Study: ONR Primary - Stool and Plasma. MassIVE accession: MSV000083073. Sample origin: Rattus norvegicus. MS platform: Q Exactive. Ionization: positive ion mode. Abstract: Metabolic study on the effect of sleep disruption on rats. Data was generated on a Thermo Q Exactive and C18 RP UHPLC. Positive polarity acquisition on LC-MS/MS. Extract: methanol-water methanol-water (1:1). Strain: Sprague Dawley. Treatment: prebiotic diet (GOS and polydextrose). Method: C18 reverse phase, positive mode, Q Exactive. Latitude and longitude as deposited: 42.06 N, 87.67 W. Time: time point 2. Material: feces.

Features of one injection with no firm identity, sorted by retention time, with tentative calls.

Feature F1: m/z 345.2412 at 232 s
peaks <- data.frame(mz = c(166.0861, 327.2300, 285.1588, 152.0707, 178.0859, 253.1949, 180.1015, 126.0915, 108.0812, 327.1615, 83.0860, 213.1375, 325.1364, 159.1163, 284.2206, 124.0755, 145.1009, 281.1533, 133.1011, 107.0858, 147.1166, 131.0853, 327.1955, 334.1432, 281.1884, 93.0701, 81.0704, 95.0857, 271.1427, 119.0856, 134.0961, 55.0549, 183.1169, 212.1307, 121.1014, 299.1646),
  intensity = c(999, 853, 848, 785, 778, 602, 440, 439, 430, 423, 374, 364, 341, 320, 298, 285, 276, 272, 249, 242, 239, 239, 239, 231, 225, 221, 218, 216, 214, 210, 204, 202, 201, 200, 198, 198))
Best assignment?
Ion formula C22H33O3+; adduct and structure open. This scan alone may not settle the call.

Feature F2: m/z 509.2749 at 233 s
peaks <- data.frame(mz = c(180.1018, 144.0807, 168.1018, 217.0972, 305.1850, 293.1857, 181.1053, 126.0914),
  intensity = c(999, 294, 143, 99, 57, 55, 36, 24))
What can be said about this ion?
Best ion formula, uncertain: C28H37N4O5+. Another ion of the same compound would help confirm this. (p = 0.59).
Peak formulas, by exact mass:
  293.1857 = C16H25N2O3+
  217.0972 = C12H13N2O2+
  180.1018 = C10H14NO2+
  168.1018 = C9H14NO2+
  144.0807 = C10H10N+

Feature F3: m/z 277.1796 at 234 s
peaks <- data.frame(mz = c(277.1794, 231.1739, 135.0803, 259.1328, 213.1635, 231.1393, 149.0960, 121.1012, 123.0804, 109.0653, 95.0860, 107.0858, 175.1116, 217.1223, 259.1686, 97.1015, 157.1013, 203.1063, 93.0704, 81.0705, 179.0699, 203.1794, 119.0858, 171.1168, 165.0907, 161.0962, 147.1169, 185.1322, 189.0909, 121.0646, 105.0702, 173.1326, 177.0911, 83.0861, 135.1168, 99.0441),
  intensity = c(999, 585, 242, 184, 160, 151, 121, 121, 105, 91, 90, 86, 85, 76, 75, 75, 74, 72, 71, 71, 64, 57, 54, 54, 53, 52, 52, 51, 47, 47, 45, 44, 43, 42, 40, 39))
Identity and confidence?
Ion C17H25O3+, likely [M+H]+ of C17H24O3; structure open. (p = 0.86).
Peak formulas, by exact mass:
  277.1794 = C17H25O3+ precursor
  259.1686 = C17H23O2+ (H2O lost)
  231.1739 = C16H23O+ (CH2O2 lost)
  217.1223 = C14H17O2+ (C3H8O lost)
  213.1635 = C16H21+ (CH2O2 + H2O lost)
  203.1794 = C15H23+ (C2H2O3 lost)
  203.1063 = C13H15O2+ (C4H10O lost)
  189.0909 = C12H13O2+ (C5H12O lost)
  185.1322 = C14H17+ (C3H8O3 lost)
  179.0699 = C10H11O3+ (C7H14 lost)
  177.0911 = C11H13O2+ (C6H12O lost)
  175.1116 = C12H15O+ (C5H10O2 lost)
  173.1326 = C13H17+ (C4H8O3 lost)
  171.1168 = C13H15+ (C4H10O3 lost)
  165.0907 = C10H13O2+ (C7H12O lost)
  161.0962 = C11H13O+ (C6H12O2 lost)
  157.1013 = C12H13+ (C5H12O3 lost)
  149.0960 = C10H13O+ (C7H12O2 lost)
  147.1169 = C11H15+ (C6H10O3 lost)
  135.1168 = C10H15+ (C7H10O3 lost)
  135.0803 = C9H11O+ (C8H14O2 lost)
  123.0804 = C8H11O+ (C9H14O2 lost)
  121.1012 = C9H13+ (C8H12O3 lost)
  121.0646 = C8H9O+ (C9H16O2 lost)
  119.0858 = C9H11+ (C8H14O3 lost)
  109.0653 = C7H9O+ (C10H16O2 lost)
  107.0858 = C8H11+ (C9H14O3 lost)
  105.0702 = C8H9+ (C9H16O3 lost)
  99.0441 = C5H7O2+ (C12H18O lost)
  97.1015 = C7H13+ (C10H12O3 lost)
  95.0860 = C7H11+ (C10H14O3 lost)
  93.0704 = C7H9+ (C10H16O3 lost)
  83.0861 = C6H11+ (C11H14O3 lost)
  81.0705 = C6H9+ (C11H16O3 lost)
Possible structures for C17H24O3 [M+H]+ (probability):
  13-Keto-8(14)-Podocarpen-18-oic acid, CC1(C(=O)O)CCCC2(C)C3CCC(=O)C=C3CCC12 48%
  something else 52%

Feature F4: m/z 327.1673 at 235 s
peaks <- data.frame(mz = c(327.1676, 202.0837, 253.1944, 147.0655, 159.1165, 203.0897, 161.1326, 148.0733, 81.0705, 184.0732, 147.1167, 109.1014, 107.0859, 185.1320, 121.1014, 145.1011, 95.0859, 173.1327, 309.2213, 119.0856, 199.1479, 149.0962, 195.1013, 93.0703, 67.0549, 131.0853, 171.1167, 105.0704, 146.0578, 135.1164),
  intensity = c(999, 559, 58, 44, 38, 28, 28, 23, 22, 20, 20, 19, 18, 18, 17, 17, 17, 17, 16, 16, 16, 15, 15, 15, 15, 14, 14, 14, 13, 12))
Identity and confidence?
Best ion formula, uncertain: C17H24N2NaO3+. This scan alone may not settle the call. (p = 0.79).
Peak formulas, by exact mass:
  327.1676 = C17H24N2NaO3+ precursor
  202.0837 = C10H13NNaO2+ (C7H11NO lost)
  161.1326 = C12H17+ (C5H7N2NaO3 lost)
  159.1165 = C12H15+ (C5H9N2NaO3 lost)
  148.0733 = C7H11NNaO+ (C10H13NO2 lost)

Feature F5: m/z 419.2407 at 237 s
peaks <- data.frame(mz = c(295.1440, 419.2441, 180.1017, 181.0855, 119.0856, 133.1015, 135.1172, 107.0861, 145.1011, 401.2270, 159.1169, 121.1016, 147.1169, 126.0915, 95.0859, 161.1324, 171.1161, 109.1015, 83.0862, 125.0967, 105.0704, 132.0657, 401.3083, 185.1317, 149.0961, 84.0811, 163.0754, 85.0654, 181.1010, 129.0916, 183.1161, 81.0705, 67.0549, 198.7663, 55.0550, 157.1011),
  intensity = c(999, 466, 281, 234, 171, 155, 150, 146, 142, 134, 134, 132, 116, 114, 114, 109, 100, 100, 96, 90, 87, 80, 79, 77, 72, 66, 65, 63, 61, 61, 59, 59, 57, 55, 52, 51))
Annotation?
Best ion formula, uncertain: C22H36NaO6+. Another ion of the same compound would help confirm this. (p = 0.84).
Peak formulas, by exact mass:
  419.2441 = C22H36NaO6+ precursor
  183.1161 = C14H15+
  181.1010 = C14H13+
  181.0855 = C10H13O3+
  171.1161 = C13H15+
  163.0754 = C10H11O2+
  161.1324 = C12H17+
  159.1169 = C12H15+
  157.1011 = C12H13+
  149.0961 = C10H13O+
  147.1169 = C11H15+
  145.1011 = C11H13+
  135.1172 = C10H15+
  133.1015 = C10H13+
  129.0916 = C7H13O2+
  125.0967 = C8H13O+
  121.1016 = C9H13+
  119.0856 = C9H11+
  109.1015 = C8H13+
  107.0861 = C8H11+
  105.0704 = C8H9+
  95.0859 = C7H11+
  85.0654 = C5H9O+
  83.0862 = C6H11+
  81.0705 = C6H9+
  67.0549 = C5H7+
  55.0550 = C4H7+

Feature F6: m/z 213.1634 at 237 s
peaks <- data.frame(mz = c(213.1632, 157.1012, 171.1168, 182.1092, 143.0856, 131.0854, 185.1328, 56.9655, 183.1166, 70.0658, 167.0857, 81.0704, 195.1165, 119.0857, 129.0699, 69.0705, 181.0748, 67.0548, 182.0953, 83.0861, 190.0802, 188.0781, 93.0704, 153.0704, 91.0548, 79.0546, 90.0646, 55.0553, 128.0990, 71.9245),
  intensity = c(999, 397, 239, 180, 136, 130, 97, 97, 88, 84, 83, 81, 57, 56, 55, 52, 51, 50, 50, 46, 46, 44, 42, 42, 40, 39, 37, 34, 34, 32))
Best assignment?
Losses from the precursor: C2H4 to 185.1328, C3H6 to 171.1168, C4H8 to 157.1012. Fragments with one fitting formula: 171.1168 C13H15+, 157.1012 C12H13+, 143.0856 C11H11+, 131.0854 C10H11+, 129.0699 C10H9+, 119.0857 C9H11+, 93.0704 C7H9+, 91.0548 C7H7+, 83.0861 C6H11+, 81.0704 C6H9+, 79.0546 C6H7+, 67.0548 C5H7+. No confident formula. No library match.

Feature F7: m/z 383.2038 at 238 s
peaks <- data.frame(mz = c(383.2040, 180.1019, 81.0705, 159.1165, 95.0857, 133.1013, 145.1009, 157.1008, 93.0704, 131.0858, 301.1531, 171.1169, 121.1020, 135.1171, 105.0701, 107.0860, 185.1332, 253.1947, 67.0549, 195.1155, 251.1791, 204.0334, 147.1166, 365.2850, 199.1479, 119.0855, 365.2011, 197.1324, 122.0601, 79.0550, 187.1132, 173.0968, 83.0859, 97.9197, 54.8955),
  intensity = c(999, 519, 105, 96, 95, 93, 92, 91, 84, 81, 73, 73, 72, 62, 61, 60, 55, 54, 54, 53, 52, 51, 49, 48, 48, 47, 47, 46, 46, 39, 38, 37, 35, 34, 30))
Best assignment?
Best ion formula, uncertain: C24H31O2S+. (p = 0.58).
Peak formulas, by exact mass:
  383.2040 = C24H31O2S+ precursor
  253.1947 = C19H25+ (C5H6O2S lost)
  251.1791 = C19H23+ (C5H8O2S lost)
  199.1479 = C15H19+ (C9H12O2S lost)
  197.1324 = C15H17+ (C9H14O2S lost)
  185.1332 = C14H17+ (C10H14O2S lost)
  173.0968 = C12H13O+
  171.1169 = C13H15+
  159.1165 = C12H15+
  157.1008 = C12H13+
  147.1166 = C11H15+
  145.1009 = C11H13+
  135.1171 = C10H15+
  133.1013 = C10H13+
  131.0858 = C10H11+
  121.1020 = C9H13+
  119.0855 = C9H11+
  107.0860 = C8H11+
  105.0701 = C8H9+
  95.0857 = C7H11+
  93.0704 = C7H9+
  83.0859 = C6H11+
  81.0705 = C6H9+
  79.0550 = C6H7+
  67.0549 = C5H7+

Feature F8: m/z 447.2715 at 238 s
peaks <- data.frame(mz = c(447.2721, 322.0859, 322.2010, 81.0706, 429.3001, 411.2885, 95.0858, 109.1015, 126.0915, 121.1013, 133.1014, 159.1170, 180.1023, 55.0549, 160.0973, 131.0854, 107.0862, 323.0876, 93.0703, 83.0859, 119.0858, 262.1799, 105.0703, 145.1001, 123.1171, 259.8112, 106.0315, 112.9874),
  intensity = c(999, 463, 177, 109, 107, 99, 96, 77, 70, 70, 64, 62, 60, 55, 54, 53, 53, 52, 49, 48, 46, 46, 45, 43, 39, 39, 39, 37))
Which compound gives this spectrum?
Ion C24H40NaO6+, likely [M+Na]+ of C24H40O6; structure open.

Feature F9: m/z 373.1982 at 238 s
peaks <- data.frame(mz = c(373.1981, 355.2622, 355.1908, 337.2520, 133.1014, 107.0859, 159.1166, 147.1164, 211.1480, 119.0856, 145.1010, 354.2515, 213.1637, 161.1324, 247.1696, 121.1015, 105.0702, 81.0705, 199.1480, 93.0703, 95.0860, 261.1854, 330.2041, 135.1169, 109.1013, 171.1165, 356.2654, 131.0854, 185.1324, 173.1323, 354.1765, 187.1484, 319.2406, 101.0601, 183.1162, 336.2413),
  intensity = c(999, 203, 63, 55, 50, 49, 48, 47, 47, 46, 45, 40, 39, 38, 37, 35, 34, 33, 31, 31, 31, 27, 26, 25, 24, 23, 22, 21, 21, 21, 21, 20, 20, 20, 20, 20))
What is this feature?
Ion C20H30NaO5+, likely [M+Na]+ of C20H30O5; structure open. (p = 0.83).
Peak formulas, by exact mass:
  373.1981 = C20H30NaO5+ precursor
  261.1854 = C17H25O2+ (C3H5NaO3 lost)
  247.1696 = C16H23O2+ (C4H7NaO3 lost)
  213.1637 = C16H21+ (C4H9NaO5 lost)
  211.1480 = C16H19+ (C4H11NaO5 lost)
  199.1480 = C15H19+ (C5H11NaO5 lost)
  187.1484 = C14H19+ (C6H11NaO5 lost)
  185.1324 = C14H17+ (C6H13NaO5 lost)
  183.1162 = C14H15+ (C6H15NaO5 lost)
  173.1323 = C13H17+
  171.1165 = C13H15+
  161.1324 = C12H17+
  159.1166 = C12H15+
  147.1164 = C11H15+
  145.1010 = C11H13+
  135.1169 = C10H15+
  133.1014 = C10H13+
  131.0854 = C10H11+
  121.1015 = C9H13+
  119.0856 = C9H11+
  109.1013 = C8H13+
  107.0859 = C8H11+
  105.0702 = C8H9+
  101.0601 = C5H9O2+
  95.0860 = C7H11+
  93.0703 = C7H9+
  81.0705 = C6H9+

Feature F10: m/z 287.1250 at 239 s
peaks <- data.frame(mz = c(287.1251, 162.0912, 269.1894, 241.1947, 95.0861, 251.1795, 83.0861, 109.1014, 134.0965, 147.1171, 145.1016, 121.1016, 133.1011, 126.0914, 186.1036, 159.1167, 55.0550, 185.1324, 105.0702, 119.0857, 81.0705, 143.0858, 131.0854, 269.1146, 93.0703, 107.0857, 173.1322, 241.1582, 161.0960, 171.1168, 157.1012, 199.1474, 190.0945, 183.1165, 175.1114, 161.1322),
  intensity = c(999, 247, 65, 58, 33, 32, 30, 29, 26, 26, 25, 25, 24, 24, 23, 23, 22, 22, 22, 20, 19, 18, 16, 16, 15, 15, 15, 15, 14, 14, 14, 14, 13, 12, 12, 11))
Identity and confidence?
Ion C15H20NaO4+, likely [M+Na]+ of C15H20O4; structure open.

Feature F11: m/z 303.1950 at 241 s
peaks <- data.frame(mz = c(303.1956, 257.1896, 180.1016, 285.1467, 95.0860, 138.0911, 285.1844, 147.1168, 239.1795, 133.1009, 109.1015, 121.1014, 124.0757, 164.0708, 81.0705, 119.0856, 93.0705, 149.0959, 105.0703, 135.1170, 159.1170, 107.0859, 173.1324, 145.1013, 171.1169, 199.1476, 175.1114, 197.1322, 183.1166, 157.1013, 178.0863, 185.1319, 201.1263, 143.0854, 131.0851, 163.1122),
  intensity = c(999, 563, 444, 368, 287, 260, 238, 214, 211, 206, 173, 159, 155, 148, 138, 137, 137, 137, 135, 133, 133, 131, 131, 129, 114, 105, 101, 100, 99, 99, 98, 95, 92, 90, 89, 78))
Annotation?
Ion formula C19H27O3+; adduct and structure open. This scan alone may not settle the call. (p = 0.97).
Peak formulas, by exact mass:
  303.1956 = C19H27O3+ precursor
  285.1844 = C19H25O2+ (H2O lost)
  257.1896 = C18H25O+ (CH2O2 lost)
  239.1795 = C18H23+ (CH2O2 + H2O lost)
  199.1476 = C15H19+ (C4H8O3 lost)
  197.1322 = C15H17+ (C4H10O3 lost)
  185.1319 = C14H17+ (C5H10O3 lost)
  183.1166 = C14H15+ (C5H12O3 lost)
  175.1114 = C12H15O+ (C7H12O2 lost)
  173.1324 = C13H17+ (C6H10O3 lost)
  171.1169 = C13H15+ (C6H12O3 lost)
  163.1122 = C11H15O+ (C8H12O2 lost)
  159.1170 = C12H15+ (C7H12O3 lost)
  157.1013 = C12H13+ (C7H14O3 lost)
  149.0959 = C10H13O+ (C9H14O2 lost)
  147.1168 = C11H15+ (C8H12O3 lost)
  145.1013 = C11H13+ (C8H14O3 lost)
  143.0854 = C11H11+ (C8H16O3 lost)
  135.1170 = C10H15+ (C9H12O3 lost)
  133.1009 = C10H13+ (C9H14O3 lost)
  131.0851 = C10H11+ (C9H16O3 lost)
  121.1014 = C9H13+ (C10H14O3 lost)
  119.0856 = C9H11+ (C10H16O3 lost)
  109.1015 = C8H13+ (C11H14O3 lost)
  107.0859 = C8H11+ (C11H16O3 lost)
  105.0703 = C8H9+ (C11H18O3 lost)
  95.0860 = C7H11+
  93.0705 = C7H9+
  81.0705 = C6H9+

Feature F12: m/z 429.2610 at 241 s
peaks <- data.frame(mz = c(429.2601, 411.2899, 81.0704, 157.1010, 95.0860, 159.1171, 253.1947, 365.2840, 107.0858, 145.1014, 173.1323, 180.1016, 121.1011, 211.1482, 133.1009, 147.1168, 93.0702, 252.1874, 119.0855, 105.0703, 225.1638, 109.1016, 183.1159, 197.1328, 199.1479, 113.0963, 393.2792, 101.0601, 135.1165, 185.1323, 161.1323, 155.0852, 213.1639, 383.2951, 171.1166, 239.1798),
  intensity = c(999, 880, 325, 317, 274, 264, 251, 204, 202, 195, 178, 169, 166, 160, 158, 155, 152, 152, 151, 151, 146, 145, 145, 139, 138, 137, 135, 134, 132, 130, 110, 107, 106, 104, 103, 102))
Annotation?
Ion C24H38NaO5+, likely [M+Na]+ of C24H38O5; structure open. (p = 0.82).
Peak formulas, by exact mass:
  429.2601 = C24H38NaO5+ precursor
  253.1947 = C19H25+ (C5H13NaO5 lost)
  239.1798 = C18H23+ (C6H15NaO5 lost)
  225.1638 = C17H21+
  213.1639 = C16H21+
  211.1482 = C16H19+
  199.1479 = C15H19+
  197.1328 = C15H17+
  185.1323 = C14H17+
  173.1323 = C13H17+
  171.1166 = C13H15+
  161.1323 = C12H17+
  159.1171 = C12H15+
  157.1010 = C12H13+
  155.0852 = C12H11+
  147.1168 = C11H15+
  145.1014 = C11H13+
  135.1165 = C10H15+
  133.1009 = C10H13+
  121.1011 = C9H13+
  119.0855 = C9H11+
  113.0963 = C7H13O+
  109.1016 = C8H13+
  107.0858 = C8H11+
  105.0703 = C8H9+
  101.0601 = C5H9O2+
  95.0860 = C7H11+
  93.0702 = C7H9+
  81.0704 = C6H9+
Possible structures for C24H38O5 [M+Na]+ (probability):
  3-alpha-7-beta-12-keto, CC(CCC(=O)O)C1CCC2C3C(O)CC4CC(O)CCC4(C)C3CC(=O)C12C 14%
  something else 86%

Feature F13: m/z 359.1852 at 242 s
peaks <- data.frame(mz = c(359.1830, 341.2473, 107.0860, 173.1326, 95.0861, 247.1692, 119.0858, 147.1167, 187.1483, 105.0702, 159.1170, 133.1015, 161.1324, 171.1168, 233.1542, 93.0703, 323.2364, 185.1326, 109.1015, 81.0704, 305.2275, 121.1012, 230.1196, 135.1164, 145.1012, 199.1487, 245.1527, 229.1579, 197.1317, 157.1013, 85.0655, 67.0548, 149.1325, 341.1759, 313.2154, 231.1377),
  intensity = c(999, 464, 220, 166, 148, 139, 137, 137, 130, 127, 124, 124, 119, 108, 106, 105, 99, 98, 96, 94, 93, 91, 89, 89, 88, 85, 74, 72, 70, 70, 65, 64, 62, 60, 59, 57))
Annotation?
Losses from the precursor: H2O to 341.1759, C6H10O5 to 197.1317. Fragments with one fitting formula: 173.1326 C13H17+, 171.1168 C13H15+, 161.1324 C12H17+, 159.1170 C12H15+, 157.1013 C12H13+, 149.1325 C11H17+, 147.1167 C11H15+, 145.1012 C11H13+, 133.1015 C10H13+, 121.1012 C9H13+, 119.0858 C9H11+, 109.1015 C8H13+, 107.0860 C8H11+, 105.0702 C8H9+, 95.0861 C7H11+, 93.0703 C7H9+, 81.0704 C6H9+, 67.0548 C5H7+. No confident formula. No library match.

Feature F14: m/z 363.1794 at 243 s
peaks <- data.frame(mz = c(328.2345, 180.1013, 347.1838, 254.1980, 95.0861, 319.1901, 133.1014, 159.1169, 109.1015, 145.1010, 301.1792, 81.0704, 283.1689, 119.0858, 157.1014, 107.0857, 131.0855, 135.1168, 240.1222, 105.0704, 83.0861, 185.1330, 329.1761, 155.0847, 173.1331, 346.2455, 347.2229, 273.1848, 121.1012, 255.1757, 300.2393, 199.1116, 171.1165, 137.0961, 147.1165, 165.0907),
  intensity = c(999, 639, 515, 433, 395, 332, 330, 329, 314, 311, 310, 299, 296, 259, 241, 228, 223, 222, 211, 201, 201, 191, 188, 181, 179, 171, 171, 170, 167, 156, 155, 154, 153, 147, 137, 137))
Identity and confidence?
Best ion formula, uncertain: C20H27O6+. (p = 0.67).
Peak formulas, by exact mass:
  319.1901 = C19H27O4+ (CO2 lost)
  301.1792 = C19H25O3+ (CH2O3 lost)
  283.1689 = C19H23O2+ (CH4O4 lost)
  273.1848 = C18H25O2+ (C2H2O4 lost)
  199.1116 = C14H15O+ (C6H12O5 lost)
  185.1330 = C14H17+ (C6H10O6 lost)
  173.1331 = C13H17+ (C7H10O6 lost)
  171.1165 = C13H15+ (C7H12O6 lost)
  165.0907 = C10H13O2+ (C10H14O4 lost)
  159.1169 = C12H15+
  157.1014 = C12H13+
  155.0847 = C12H11+
  147.1165 = C11H15+
  145.1010 = C11H13+
  137.0961 = C9H13O+
  135.1168 = C10H15+
  133.1014 = C10H13+
  131.0855 = C10H11+
  121.1012 = C9H13+
  119.0858 = C9H11+
  109.1015 = C8H13+
  107.0857 = C8H11+
  105.0704 = C8H9+
  95.0861 = C7H11+
  83.0861 = C6H11+
  81.0704 = C6H9+

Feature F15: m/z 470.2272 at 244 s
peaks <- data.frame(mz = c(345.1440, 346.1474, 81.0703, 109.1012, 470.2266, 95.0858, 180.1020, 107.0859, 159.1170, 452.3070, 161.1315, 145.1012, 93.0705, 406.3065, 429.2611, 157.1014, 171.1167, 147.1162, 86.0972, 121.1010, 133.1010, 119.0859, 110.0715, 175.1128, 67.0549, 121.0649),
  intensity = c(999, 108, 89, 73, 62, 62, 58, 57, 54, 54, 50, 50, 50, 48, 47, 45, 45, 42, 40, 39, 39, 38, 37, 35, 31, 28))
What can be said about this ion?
Fragments with one fitting formula: 159.1170 C12H15+, 109.1012 C8H13+, 107.0859 C8H11+, 95.0858 C7H11+, 81.0703 C6H9+. No confident formula. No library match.

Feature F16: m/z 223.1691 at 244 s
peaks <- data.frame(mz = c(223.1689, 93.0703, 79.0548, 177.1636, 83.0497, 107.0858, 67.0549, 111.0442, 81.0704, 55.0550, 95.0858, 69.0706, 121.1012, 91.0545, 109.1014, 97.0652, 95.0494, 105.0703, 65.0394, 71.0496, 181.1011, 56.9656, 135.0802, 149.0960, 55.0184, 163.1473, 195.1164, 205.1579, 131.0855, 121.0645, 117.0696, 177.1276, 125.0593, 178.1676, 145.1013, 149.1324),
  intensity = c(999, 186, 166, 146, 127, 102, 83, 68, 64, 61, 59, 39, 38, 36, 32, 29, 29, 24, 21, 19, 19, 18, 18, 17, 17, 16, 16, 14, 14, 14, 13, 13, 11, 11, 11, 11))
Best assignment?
Ion C14H23O2+, likely [M+H]+ of C14H22O2; structure open. (p = 0.71).
Peak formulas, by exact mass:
  223.1689 = C14H23O2+ precursor
  205.1579 = C14H21O+ (H2O lost)
  177.1636 = C13H21+ (CH2O2 lost)
  177.1276 = C12H17O+ (C2H6O lost)
  163.1473 = C12H19+ (C2H4O2 lost)
  149.1324 = C11H17+ (C3H6O2 lost)
  149.0960 = C10H13O+ (C4H10O lost)
  145.1013 = C11H13+ (C3H10O2 lost)
  135.0802 = C9H11O+ (C5H12O lost)
  125.0593 = C7H9O2+ (C7H14 lost)
  121.1012 = C9H13+ (C5H10O2 lost)
  121.0645 = C8H9O+ (C6H14O lost)
  117.0696 = C9H9+ (C5H14O2 lost)
  111.0442 = C6H7O2+ (C8H16 lost)
  109.1014 = C8H13+ (C6H10O2 lost)
  107.0858 = C8H11+ (C6H12O2 lost)
  105.0703 = C8H9+ (C6H14O2 lost)
  97.0652 = C6H9O+ (C8H14O lost)
  95.0858 = C7H11+ (C7H12O2 lost)
  95.0494 = C6H7O+ (C8H16O lost)
  93.0703 = C7H9+ (C7H14O2 lost)
  91.0545 = C7H7+ (C7H16O2 lost)
  83.0497 = C5H7O+ (C9H16O lost)
  81.0704 = C6H9+ (C8H14O2 lost)
  79.0548 = C6H7+ (C8H16O2 lost)
  71.0496 = C4H7O+ (C10H16O lost)
  69.0706 = C5H9+ (C9H14O2 lost)
  67.0549 = C5H7+ (C9H16O2 lost)
  65.0394 = C5H5+ (C9H18O2 lost)
  55.0550 = C4H7+ (C10H16O2 lost)
  55.0184 = C3H3O+ (C11H20O lost)
